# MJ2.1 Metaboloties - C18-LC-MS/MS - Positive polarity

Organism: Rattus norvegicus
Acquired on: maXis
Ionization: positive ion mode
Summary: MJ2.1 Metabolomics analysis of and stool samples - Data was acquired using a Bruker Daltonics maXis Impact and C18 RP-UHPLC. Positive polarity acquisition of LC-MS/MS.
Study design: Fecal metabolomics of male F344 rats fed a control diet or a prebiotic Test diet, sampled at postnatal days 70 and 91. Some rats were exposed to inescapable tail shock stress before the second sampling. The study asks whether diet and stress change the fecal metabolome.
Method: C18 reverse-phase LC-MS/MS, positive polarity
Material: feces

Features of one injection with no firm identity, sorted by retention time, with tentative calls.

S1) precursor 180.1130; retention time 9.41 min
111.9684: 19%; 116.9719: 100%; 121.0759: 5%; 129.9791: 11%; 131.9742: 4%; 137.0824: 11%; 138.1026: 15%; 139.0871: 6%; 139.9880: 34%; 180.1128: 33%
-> Ion formula probably C9H14N3O+. Another ion of the same compound would help confirm this. Some main peaks are unassigned, so the spectrum may be mixed.

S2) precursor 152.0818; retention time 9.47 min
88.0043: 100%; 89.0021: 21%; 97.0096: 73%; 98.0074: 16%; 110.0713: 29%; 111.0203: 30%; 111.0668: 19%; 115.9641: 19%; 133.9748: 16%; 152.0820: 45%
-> Ion formula probably C7H10N3O+.

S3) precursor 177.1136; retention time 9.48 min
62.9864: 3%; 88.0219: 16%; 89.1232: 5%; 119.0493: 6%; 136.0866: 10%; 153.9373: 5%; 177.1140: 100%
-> Composition C9H13N4+; not identified further. A better scan would help confirm this.
